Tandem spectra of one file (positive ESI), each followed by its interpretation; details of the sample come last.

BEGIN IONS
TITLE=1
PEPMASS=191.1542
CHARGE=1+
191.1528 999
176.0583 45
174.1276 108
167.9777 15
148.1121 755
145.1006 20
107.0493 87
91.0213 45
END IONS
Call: Ranked ion formulas (unconfirmed): C12H19N2+ (52% of fragment height). If right, neutral C12H18N2, [M+H]+. If C12H19N2+: fragment formulas: 174.1276 C12H16N+, 148.1121 C10H14N+. Precursor loses NH3 to 174.1276. RT = 1.7 min

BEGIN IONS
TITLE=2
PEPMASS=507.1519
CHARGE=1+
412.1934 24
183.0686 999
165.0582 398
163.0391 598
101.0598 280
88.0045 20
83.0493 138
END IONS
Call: Ranked ion formulas (unconfirmed): C25H23N4O8+ (83% of fragment height). Low-mass fragments fit 101.0598 C5H9O2+, 83.0493 C5H7O+. RT = 1.9 min

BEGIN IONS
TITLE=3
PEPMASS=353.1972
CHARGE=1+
353.1973 74 precursor
318.0986 42
317.1133 32
191.1431 999 C13H19O+
173.1327 188 C13H17+
173.0955 36
163.1485 118 C12H19+
152.0705 38
149.0965 53 C10H13O+
147.1169 37
135.0806 37
133.1014 87 C10H13+
127.0390 96 C6H7O3+
121.1009 49 C9H13+
119.0857 33
107.0859 45 C8H11+
95.0855 55 C7H11+
81.0702 46 C6H9+
END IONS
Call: Best ion formula, uncertain: C19H29O6+. RT = 1.9 min

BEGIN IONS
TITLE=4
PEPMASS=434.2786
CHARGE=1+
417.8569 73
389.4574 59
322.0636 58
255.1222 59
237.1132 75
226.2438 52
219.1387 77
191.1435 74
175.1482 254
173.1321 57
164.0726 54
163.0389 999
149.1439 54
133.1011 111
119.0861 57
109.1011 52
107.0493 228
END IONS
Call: Low-mass fragments fit 173.1321 C13H17+, 133.1011 C10H13+, 119.0861 C9H11+, 109.1011 C8H13+, 107.0493 C7H7O+. RT = 1.9 min

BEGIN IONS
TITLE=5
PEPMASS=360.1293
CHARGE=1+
231.0504 183 C9H11O7+
198.1208 357
197.1171 256 C11H17O3+
180.1091 54
163.1119 528 C11H15O+
159.0288 366 C6H7O5+
150.0763 136 C5H12NO4+
145.1013 778 C11H13+
145.0497 486 C6H9O4+
127.0390 999 C6H7O3+
109.0284 345 C6H5O2+
108.0445 83
105.0184 283 C3H5O4+
99.0442 183 C5H7O2+
97.0285 563 C5H5O2+
87.0079 175 C3H3O3+
85.0285 876 C4H5O2+
81.0338 180 C5H5O+
END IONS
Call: Tentatively O=C(O)CC(=O)OCC1OC(Oc2ccccc2)C(O)C(O)C1O or a related isomer (C15H18O9, [M+NH4]+). RT = 2.2 min.
Ranked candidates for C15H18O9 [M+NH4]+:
  0.69 O=C(O)CC(=O)OCC1OC(Oc2ccccc2)C(O)C(O)C1O
  0.31 not listed

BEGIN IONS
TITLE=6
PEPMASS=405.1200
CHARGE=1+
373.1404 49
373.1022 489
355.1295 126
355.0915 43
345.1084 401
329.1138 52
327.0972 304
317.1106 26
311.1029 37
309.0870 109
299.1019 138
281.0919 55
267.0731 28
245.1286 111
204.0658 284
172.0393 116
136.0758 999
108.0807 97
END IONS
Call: Low-mass fragments fit 136.0758 C8H10NO+, 108.0807 C7H10N+. RT = 2.7 min

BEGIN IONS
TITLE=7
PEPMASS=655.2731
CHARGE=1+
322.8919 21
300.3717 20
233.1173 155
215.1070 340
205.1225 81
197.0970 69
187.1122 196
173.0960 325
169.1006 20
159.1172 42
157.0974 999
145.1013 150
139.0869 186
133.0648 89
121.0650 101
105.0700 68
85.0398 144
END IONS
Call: Ranked ion formulas (unconfirmed): C30H43N2O14+ (93% of fragment height). Low-mass fragments fit 157.0974 C7H13N2O2+, 145.1013 C11H13+, 139.0869 C7H11N2O+, 121.0650 C8H9O+, 105.0700 C8H9+, 85.0398 C3H5N2O+. RT = 3.3 min

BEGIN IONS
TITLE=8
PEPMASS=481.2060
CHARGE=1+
481.2050 970 precursor
437.2148 999 C21H34NaO8+ (CO2 lost)
395.2024 276
346.1303 43
317.3487 37
233.1519 134 C13H22NaO2+
215.1091 40
173.0963 47 C12H13O+
152.1353 36
136.9245 31
131.0759 34
86.9079 35
END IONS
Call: Likely formula C22H34O10 ([M+Na]+, ion C22H34NaO10+). A better scan would help confirm this. RT = 3.4 min.
Ranked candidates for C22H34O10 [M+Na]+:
  0.23 CC1=CC(=O)CC(C)(C)C1CCC(C)OC1OC(COC(=O)CC(=O)O)C(O)C(O)C1O
  0.77 not listed

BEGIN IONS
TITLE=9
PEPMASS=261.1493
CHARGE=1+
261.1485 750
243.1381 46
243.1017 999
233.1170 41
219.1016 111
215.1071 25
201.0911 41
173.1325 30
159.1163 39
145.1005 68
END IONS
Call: Composition C16H21O3+; not identified further. This ion alone may not settle the call. RT = 3.8 min

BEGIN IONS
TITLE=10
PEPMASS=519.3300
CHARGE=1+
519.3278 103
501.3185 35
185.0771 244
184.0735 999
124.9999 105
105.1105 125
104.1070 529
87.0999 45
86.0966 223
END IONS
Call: Low-mass fragments fit 104.1070 C5H14NO+, 86.0966 C5H12N+. RT = 4.9 min

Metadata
Source: Cucumis melo
Mass spectrometer: q-exactive
This injection: treatment: seed bacterization with Bacillus subtilis 3610; material: leaf; time: 45 days plant
Dataset: Bacterized plants 2 - control and 3610
